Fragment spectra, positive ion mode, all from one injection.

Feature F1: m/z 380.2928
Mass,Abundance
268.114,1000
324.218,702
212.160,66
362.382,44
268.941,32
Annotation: Ion formula C26H38NO+; adduct and structure open. A better scan would help confirm this. Much of the strong signal is not assigned to this ion. It comes off at 1580 s.

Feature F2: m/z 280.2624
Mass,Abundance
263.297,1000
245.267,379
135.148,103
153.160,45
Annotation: Ion formula C18H34NO+; adduct and structure open. A better scan would help confirm this. Much of the strong signal is not assigned to this ion. It comes off at 1610 s.

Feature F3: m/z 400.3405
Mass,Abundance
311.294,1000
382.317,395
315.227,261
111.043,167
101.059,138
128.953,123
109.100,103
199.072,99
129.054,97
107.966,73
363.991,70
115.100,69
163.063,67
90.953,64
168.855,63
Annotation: Tentative composition C23H46NO4+. It comes off at 1676 s.
Peaks:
  101.059 C5H9O2+
  109.100 C8H13+
  111.043 C6H7O2+
  129.054 C6H9O3+
  311.294 C20H39O2+ (loss of C3H7NO2)

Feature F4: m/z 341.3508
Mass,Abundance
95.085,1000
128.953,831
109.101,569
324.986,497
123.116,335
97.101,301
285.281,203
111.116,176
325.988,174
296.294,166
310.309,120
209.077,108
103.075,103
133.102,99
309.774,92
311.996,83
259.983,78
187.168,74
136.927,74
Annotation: Tentative composition C21H45N2O+. It comes off at 1588 s.
Structure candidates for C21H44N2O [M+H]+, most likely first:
  N-[3-(dimethylamino)propyl]hexadecanamide, CCCCCCCCCCCCCCCC(=O)NCCCN(C)C: 15%
  other: 85%
Peaks:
  95.085 C7H11+
  97.101 C7H13+
  109.101 C8H13+
  111.116 C8H15+
  123.116 C9H15+
  296.294 C19H38NO+ (loss of C2H7N)
  310.309 C20H40NO+ (loss of CH5N)

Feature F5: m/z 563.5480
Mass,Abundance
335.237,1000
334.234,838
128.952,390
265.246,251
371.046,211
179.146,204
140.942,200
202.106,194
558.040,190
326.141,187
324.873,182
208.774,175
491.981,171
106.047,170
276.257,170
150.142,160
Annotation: Tentative composition C36H71N2O2+. Another ion of the same compound would help confirm this. Much of the strong signal is not assigned to this ion. It comes off at 1596 s.

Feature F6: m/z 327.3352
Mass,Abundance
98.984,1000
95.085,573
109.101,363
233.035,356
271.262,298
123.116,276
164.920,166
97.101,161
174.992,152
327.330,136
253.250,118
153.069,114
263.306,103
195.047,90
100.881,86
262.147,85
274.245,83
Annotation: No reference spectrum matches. No confident formula. Low-mass fragments fit 123.116 C9H15+, 109.101 C8H13+, 97.101 C7H13+, 95.085 C7H11+. It comes off at 1624 s.

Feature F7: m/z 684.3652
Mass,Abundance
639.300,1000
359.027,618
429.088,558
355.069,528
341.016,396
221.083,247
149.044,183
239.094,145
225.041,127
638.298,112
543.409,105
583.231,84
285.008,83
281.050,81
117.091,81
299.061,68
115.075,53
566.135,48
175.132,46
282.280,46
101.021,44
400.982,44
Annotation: Reads as siloxane background ion. It comes off at 1600 s.

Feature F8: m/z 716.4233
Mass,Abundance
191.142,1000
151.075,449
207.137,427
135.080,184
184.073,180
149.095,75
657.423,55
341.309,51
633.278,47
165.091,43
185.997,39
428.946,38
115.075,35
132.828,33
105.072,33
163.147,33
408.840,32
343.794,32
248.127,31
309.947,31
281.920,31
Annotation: Tentative composition C42H58N3O7+. It comes off at 1672 s.
Structure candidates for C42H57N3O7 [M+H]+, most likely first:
  Cc1cc(C(C)(C)C)c(O)c(C)c1Cn1c(=O)n(Cc2c(C)cc(C(C)(C)C)c(O)c2C)c(=O)n(Cc2c(C)c(O)c(C(C)(C)C)c(O)c2C)c1=O (in silico): 16%
  other: 84%
Peaks:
  135.080 C9H11O+
  151.075 C9H11O2+
  165.091 C10H13O2+
  184.073 C9H12O4+•
  191.142 C13H19O+
  207.137 C13H19O2+
  657.423 C41H57N2O5+ (loss of CHNO2)

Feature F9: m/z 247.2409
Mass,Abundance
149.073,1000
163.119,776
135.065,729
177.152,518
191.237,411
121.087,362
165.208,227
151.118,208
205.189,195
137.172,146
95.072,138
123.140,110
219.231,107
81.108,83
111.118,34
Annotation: Ion formula C18H31+; adduct and structure open. A better scan would help confirm this. Much of the strong signal is not assigned to this ion. It comes off at 1564 s.

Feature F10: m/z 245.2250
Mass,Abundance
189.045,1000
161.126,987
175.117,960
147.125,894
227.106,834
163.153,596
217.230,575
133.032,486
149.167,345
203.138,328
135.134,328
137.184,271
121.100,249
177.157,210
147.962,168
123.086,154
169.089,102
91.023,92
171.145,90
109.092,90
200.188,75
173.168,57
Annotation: Ion formula C18H29+; adduct and structure open. A better scan would help confirm this. Much of the strong signal is not assigned to this ion. It comes off at 1607 s.

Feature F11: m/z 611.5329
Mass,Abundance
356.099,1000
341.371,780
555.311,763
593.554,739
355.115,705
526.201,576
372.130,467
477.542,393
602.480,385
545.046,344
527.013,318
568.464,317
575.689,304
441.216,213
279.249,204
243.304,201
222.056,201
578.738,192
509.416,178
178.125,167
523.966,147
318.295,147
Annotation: Reads as siloxane background ion. A better scan would help confirm this. It comes off at 1676 s.

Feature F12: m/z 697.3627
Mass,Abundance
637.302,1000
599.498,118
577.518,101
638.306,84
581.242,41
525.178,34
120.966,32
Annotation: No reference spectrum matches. Formula candidates: C32H57O16+ (53% of fragment height). It comes off at 1602 s.

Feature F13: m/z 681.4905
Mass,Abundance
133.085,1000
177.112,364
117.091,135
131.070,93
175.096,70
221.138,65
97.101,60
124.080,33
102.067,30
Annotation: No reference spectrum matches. No confident formula. Low-mass fragments fit 133.085 C6H13O3+, 131.070 C6H11O3+, 117.091 C6H13O2+, 97.101 C7H13+. Possible markers: 133.085 (polyethylene glycol unit). It comes off at 1586 s.

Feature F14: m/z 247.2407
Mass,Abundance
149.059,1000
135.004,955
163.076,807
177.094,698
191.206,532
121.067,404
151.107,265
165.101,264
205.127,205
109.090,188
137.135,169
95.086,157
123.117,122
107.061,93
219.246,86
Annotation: Ion formula C18H31+; adduct and structure open. A better scan would help confirm this. Much of the strong signal is not assigned to this ion. It comes off at 1626 s.

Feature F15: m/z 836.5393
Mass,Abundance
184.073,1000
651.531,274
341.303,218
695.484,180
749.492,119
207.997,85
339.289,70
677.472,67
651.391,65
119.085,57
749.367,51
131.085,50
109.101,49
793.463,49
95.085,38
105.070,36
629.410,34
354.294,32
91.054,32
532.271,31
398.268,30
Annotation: Likely the lipid PS 40:6 (C46H78NO10P, [M+H]+). It comes off at 1578 s.
Peaks:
  109.101 C8H13+
  119.085 C9H11+
  131.085 C10H11+
  184.073 C5H15NO4P+
  339.289 C21H39O3+
  341.303 C21H41O3+

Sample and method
Organism: Mus musculus
MS platform: LTQ Orbitrap Velos
Preparation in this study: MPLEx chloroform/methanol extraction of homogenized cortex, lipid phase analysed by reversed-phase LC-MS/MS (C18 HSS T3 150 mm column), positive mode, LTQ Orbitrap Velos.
Run details: extract: MPLEx chloroform/methanol, lipid phase; material: brain cortex; strain: C57BL/6J; method: LC-MS/MS lipidomics, positive mode, C18 150 mm; time: 4 days; treatment: wild-type West Nile virus
Dataset: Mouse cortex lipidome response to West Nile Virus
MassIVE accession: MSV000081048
